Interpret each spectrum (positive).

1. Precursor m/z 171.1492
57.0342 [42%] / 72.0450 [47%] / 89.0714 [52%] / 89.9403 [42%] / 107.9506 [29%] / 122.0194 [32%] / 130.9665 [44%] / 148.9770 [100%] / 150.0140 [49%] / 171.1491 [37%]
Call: Ion formula C9H19N2O+; adduct and structure open. Some main peaks are unassigned, so the spectrum may be mixed. Retention 150 s.

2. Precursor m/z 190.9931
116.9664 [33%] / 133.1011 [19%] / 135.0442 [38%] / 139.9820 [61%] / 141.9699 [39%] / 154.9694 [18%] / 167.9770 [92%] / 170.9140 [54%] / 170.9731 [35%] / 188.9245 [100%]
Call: Likely inorganic or metal-containing ion. A better scan would help confirm this. (p = 0.78). Retention 152 s.

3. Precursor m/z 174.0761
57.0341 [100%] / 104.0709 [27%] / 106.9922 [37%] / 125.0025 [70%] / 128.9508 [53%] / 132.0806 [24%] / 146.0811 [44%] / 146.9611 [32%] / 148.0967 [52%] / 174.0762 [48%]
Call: Best ion formula, uncertain: C7H12NO4+. Some main peaks are unassigned, so the spectrum may be mixed. Retention 155 s.

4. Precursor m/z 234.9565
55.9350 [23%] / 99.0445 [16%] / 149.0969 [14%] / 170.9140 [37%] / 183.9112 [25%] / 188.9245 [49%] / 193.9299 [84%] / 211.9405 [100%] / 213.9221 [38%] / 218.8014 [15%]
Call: Likely iron adduct ion: FeC5H8N2O3Cl+. (p = 0.69). Retention 162 s.

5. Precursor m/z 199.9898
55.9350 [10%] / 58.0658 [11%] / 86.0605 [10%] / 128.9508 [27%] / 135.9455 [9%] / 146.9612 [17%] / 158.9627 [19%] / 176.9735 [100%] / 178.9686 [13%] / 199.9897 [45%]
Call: Likely inorganic or metal-containing ion. (p = 0.80). Retention 152 s.

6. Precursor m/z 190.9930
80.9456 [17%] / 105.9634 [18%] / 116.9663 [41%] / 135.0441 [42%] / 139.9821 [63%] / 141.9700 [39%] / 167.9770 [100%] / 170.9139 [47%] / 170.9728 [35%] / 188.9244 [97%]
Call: Likely inorganic or metal-containing ion. A better scan would help confirm this. (p = 0.78). Retention 164 s.

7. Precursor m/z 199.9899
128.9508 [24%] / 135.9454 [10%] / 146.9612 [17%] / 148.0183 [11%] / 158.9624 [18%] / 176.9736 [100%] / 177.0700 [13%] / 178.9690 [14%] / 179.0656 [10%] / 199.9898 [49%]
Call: Likely inorganic or metal-containing ion. (p = 0.80). Retention 159 s.

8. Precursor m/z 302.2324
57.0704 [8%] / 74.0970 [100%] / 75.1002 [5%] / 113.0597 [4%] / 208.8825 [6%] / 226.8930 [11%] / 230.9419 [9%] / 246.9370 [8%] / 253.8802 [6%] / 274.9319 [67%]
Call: Best ion formula, uncertain: C16H32NO4+. (p = 0.84). Retention 157 s.
Peak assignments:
m/z 113.0597 C6H9O2+ (loss of C10H23NO2)
m/z 57.0704 C4H9+

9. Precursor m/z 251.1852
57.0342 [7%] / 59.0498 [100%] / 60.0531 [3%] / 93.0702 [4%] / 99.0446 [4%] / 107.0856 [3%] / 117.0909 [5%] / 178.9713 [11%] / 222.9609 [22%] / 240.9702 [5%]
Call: Tentatively Tetrapropylene glycol, CC(O)COC(C)COC(C)COC(C)CO or a related isomer (C12H26O5, [M+H]+). Likely class: Organooxygen compounds. (p = 0.50). Retention 156 s.
Peak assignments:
m/z 117.0909 C6H13O2+ (loss of C6H14O3)
m/z 59.0498 C3H7O+ (loss of C9H20O4)
m/z 57.0342 C3H5O+ (loss of C9H22O4)
Structure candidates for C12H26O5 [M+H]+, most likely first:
Tetrapropylene glycol, CC(O)COC(C)COC(C)COC(C)CO 36%
other 64%

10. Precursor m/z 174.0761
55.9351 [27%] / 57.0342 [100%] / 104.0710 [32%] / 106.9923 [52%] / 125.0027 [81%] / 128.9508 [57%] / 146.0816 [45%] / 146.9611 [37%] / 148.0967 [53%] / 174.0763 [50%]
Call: Best ion formula, uncertain: C7H12NO4+. Some main peaks are unassigned, so the spectrum may be mixed. Retention 150 s.

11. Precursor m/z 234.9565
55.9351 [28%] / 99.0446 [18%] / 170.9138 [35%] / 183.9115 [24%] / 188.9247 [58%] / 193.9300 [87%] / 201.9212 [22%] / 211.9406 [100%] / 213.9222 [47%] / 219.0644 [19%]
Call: Likely iron adduct ion: FeC5H8N2O3Cl+. (p = 0.69). Retention 150 s.

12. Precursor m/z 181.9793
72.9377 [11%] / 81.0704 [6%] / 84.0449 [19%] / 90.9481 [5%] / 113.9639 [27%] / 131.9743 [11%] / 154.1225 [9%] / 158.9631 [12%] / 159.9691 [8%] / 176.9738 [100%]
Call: Likely inorganic or metal-containing ion. (p = 0.80). Retention 150 s.

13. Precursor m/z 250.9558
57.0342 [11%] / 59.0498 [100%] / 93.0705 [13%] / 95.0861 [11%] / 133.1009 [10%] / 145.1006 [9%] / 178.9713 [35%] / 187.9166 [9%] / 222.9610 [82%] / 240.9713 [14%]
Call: Best ion formula, uncertain: C7H11Cl4O+. (p = 0.53). Retention 159 s.
Peak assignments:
m/z 222.9610 C6H11Cl4+ (loss of CO)
m/z 95.0861 C7H11+ (loss of Cl4O)
m/z 59.0498 C3H7O+ (loss of C4H4Cl4)
m/z 57.0342 C3H5O+ (loss of C4H6Cl4)

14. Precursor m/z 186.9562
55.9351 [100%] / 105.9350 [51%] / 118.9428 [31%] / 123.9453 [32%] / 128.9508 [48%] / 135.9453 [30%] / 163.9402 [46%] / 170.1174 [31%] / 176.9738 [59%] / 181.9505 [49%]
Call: Likely inorganic or metal-containing ion. (p = 0.80). Retention 155 s.

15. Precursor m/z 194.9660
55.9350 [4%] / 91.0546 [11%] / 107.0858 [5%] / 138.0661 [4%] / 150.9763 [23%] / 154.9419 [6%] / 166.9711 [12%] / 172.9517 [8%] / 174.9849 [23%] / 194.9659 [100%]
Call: Precursor loses CO to 166.9711, CO2 to 150.9763. Retention 161 s.

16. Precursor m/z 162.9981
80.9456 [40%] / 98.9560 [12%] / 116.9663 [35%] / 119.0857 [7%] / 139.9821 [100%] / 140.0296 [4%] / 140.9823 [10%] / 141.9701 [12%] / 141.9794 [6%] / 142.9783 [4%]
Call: Likely inorganic or metal-containing ion. (p = 0.80). Retention 153 s.

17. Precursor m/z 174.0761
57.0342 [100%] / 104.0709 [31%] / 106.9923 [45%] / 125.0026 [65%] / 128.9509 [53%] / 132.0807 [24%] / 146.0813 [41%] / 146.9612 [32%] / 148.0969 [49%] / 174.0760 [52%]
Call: Best ion formula, uncertain: C7H12NO4+. Some main peaks are unassigned, so the spectrum may be mixed. Retention 163 s.

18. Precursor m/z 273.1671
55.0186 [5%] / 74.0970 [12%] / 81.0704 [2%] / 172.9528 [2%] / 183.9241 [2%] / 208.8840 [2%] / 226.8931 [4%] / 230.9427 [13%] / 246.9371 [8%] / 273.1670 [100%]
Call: Ion formula C12H26NaO5+; adduct and structure open. This ion alone may not settle the call. Retention 151 s.

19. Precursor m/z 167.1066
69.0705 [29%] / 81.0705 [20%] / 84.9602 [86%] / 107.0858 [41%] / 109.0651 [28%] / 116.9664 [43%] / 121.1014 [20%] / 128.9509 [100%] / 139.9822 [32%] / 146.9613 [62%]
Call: Ion C10H15O2+, likely [M+H]+ of C10H14O2; structure open. Some main peaks are unassigned, so the spectrum may be mixed. Retention 151 s.

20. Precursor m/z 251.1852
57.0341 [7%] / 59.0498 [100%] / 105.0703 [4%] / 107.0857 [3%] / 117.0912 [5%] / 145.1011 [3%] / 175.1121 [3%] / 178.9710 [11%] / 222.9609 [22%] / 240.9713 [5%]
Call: Tentatively Tetrapropylene glycol, CC(O)COC(C)COC(C)COC(C)CO or a related isomer (C12H26O5, [M+H]+). Likely class: Organooxygen compounds. (p = 0.50). Retention 151 s.
Peak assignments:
m/z 117.0912 C6H13O2+ (loss of C6H14O3)
m/z 59.0498 C3H7O+ (loss of C9H20O4)
m/z 57.0341 C3H5O+ (loss of C9H22O4)
Structure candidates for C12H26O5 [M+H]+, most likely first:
Tetrapropylene glycol, CC(O)COC(C)COC(C)COC(C)CO 36%
other 64%

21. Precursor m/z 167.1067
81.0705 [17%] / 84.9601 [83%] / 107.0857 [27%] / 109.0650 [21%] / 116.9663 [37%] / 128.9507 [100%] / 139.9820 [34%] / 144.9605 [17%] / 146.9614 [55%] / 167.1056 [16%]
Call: Ion C10H15O2+, likely [M+H]+ of C10H14O2; structure open. Some main peaks are unassigned, so the spectrum may be mixed. Retention 157 s.

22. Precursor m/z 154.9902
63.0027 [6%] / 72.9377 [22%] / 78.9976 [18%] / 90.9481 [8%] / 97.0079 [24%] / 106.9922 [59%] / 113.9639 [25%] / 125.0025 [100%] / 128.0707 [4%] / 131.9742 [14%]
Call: Likely iron adduct ion: FeC4H7N2O+. A better scan would help confirm this. (p = 0.89). Retention 159 s.

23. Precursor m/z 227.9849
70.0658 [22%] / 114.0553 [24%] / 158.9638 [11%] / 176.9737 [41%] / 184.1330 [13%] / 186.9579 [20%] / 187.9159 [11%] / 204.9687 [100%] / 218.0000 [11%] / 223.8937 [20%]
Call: Unassigned. Retention 161 s.

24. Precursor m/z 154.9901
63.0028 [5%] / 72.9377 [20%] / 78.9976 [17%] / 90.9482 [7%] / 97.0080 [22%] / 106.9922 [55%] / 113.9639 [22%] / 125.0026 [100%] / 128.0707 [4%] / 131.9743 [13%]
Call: Likely iron adduct ion: FeC4H7N2O+. A better scan would help confirm this. (p = 0.89). Retention 153 s.

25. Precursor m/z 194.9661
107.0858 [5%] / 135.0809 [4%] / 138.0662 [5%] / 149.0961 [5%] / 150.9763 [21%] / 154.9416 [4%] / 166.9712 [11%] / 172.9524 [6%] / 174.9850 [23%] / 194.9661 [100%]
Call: Precursor loses CO to 166.9712, CO2 to 150.9763. Retention 150 s.

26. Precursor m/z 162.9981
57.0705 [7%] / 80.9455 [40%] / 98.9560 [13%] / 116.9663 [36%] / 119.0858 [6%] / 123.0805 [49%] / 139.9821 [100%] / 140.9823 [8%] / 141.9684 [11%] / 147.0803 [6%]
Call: Likely inorganic or metal-containing ion. (p = 0.80). Retention 158 s.

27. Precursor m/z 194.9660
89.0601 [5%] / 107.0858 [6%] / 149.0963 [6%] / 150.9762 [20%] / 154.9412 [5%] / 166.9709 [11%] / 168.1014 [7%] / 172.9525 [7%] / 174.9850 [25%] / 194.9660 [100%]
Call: Precursor loses CO to 166.9709, CO2 to 150.9762. Retention 156 s.

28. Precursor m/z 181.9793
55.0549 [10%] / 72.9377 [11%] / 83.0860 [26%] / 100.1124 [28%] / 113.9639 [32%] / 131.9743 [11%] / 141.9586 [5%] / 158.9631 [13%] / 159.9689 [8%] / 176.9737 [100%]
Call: Likely inorganic or metal-containing ion. (p = 0.80). Retention 156 s.

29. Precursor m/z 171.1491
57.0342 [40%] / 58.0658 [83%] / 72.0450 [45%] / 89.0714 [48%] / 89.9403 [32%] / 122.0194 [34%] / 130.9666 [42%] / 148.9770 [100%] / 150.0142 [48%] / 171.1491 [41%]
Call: Ion formula C9H19N2O+; adduct and structure open. A better scan would help confirm this. Some main peaks are unassigned, so the spectrum may be mixed. Retention 156 s.

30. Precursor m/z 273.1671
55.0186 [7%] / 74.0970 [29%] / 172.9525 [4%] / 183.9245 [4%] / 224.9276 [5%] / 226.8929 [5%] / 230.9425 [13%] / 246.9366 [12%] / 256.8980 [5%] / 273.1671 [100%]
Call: Ion formula C12H26NaO5+; adduct and structure open. This ion alone may not settle the call. Retention 157 s.

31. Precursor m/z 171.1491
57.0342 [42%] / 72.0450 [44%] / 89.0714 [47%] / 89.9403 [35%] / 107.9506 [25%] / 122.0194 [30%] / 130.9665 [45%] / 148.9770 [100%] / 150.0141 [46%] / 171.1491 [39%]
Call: Ion formula C9H19N2O+; adduct and structure open. Some main peaks are unassigned, so the spectrum may be mixed. Retention 162 s.

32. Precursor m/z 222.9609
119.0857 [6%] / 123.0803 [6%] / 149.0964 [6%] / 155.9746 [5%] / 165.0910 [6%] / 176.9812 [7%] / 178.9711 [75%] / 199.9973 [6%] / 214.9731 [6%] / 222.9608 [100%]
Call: Precursor loses CO2 to 178.9711. Retention 162 s.

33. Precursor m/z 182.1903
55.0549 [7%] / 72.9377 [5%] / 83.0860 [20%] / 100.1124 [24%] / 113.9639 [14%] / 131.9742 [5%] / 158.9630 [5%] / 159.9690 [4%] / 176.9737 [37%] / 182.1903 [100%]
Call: Ion formula C12H24N+; adduct and structure open. Retention 161 s.

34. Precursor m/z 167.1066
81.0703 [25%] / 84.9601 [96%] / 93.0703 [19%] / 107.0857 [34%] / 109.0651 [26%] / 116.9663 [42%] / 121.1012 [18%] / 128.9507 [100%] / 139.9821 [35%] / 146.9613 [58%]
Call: Ion C10H15O2+, likely [M+H]+ of C10H14O2; structure open. Some main peaks are unassigned, so the spectrum may be mixed. Retention 163 s.

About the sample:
Source given for the study: environmental samples
Instrument: Q Exactive HF
Preparation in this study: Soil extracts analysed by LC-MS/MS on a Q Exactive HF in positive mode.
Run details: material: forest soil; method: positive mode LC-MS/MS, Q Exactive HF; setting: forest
Data set: Tuebingen Forest Soil Meta-Metabolome
Tags: Soil, Meta-Metabolome
